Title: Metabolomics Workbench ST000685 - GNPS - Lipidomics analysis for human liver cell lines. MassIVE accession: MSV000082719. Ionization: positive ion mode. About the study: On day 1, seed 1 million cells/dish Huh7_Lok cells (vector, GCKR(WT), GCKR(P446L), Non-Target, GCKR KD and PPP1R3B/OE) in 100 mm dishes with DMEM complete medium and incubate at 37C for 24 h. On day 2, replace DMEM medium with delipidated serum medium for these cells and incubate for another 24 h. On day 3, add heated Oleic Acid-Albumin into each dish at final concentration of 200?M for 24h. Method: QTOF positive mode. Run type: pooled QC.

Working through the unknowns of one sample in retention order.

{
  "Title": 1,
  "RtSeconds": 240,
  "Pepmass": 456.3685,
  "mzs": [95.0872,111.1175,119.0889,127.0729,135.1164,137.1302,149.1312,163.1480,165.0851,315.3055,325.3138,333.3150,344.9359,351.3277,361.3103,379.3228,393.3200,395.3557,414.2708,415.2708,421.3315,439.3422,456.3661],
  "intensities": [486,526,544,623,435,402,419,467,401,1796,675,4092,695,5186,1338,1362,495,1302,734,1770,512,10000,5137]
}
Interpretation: Likely formula C26H46O5 ([M+NH4]+, ion C26H50NO5+). This scan alone may not settle the call. Confidence 0.82.
Peak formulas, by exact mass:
  m/z 456.3661 C26H50NO5+ (precursor)
  m/z 439.3422 C26H47O5+ loss of NH3
  m/z 421.3315 C26H45O4+ loss of H2O + NH3
  m/z 361.3103 C24H41O2+ loss of C2H9NO3
  m/z 333.3150 C23H41O+
  m/z 315.3055 C23H39+
  m/z 163.1480 C12H19+
  m/z 149.1312 C11H17+
  m/z 135.1164 C10H15+
  m/z 111.1175 C8H15+
Possible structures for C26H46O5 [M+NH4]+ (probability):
  CCCCCCCCCCCCCCCCCC=C1CC(CO)(COC(C)=O)OC1=O: 19%
  something else: 81%

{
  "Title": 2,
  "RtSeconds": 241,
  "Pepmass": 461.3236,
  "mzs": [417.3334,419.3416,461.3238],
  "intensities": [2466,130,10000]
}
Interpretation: Likely formula C26H46O5 ([M+Na]+, ion C26H46NaO5+). Another ion of the same compound would help confirm this. Confidence 0.79.
Peak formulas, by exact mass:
  m/z 461.3238 C26H46NaO5+ (precursor)
  m/z 417.3334 C25H46NaO3+ loss of CO2

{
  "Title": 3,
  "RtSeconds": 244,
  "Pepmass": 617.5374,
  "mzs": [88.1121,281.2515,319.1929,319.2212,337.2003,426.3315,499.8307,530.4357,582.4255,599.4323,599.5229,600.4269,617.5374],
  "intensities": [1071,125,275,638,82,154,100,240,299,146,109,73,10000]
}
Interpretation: Losses from the precursor: H2O to 599.5229. Low-mass fragments fit 88.1121 C5H14N+. No confident formula. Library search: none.

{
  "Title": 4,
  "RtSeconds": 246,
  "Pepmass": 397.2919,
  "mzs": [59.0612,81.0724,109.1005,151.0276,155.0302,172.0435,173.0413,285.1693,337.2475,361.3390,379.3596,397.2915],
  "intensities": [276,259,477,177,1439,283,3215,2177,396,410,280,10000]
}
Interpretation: Low-mass fragments fit 109.1005 C8H13+, 59.0612 C2H7N2+. No confident formula. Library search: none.

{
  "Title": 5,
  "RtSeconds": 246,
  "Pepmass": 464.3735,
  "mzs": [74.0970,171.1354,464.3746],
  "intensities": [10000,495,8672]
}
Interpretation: Ion formula probably C28H50NO4+. Class: Steroids and steroid derivatives. Confidence 0.76.
Peak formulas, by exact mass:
  m/z 464.3746 C28H50NO4+ (precursor)
  m/z 74.0970 C4H12N+

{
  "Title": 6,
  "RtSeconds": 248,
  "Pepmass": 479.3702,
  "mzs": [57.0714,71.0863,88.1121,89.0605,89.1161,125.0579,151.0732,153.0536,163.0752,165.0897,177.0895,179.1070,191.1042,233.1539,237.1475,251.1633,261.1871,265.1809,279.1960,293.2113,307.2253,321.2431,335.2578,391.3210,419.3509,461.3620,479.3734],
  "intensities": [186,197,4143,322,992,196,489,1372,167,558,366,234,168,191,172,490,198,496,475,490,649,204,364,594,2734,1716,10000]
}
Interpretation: Low-mass fragments fit 89.0605 C4H9O2+, 88.1121 C5H14N+. No confident formula. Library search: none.

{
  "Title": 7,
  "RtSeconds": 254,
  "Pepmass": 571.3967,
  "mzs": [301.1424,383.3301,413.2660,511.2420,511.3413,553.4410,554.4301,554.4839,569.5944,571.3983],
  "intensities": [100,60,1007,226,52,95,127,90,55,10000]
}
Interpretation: Ion formula probably C33H56NaO6+. Confidence 0.59.
Peak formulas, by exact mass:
  m/z 571.3983 C33H56NaO6+ (precursor)
  m/z 511.3413 C30H48NaO5+ loss of C3H8O
  m/z 413.2660 C24H38NaO4+
  m/z 383.3301 C27H43O+
  m/z 301.1424 C18H21O4+
Possible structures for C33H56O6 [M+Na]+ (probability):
  CCCCCCCCC(=O)OC1CCC2(C)C(C1)CC(O)C1C2CC(O)C2(C)C(C(C)CCC(=O)O)CCC12: 41%
  something else: 59%

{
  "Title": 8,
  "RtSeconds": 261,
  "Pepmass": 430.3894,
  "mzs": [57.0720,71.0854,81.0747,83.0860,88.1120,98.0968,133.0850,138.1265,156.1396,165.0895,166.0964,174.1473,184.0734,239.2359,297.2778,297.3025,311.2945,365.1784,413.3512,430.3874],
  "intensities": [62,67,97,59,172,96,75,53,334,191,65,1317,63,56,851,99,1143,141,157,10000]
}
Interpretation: Ion formula probably C25H52NO4+. Confidence 0.66.
Peak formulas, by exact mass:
  m/z 430.3874 C25H52NO4+ (precursor)
  m/z 311.2945 C20H39O2+
  m/z 297.2778 C19H37O2+
  m/z 239.2359 C16H31O+
  m/z 174.1473 C9H20NO2+
  m/z 138.1265 C9H16N+
  m/z 98.0968 C6H12N+
  m/z 88.1120 C5H14N+
  m/z 83.0860 C6H11+
  m/z 71.0854 C5H11+
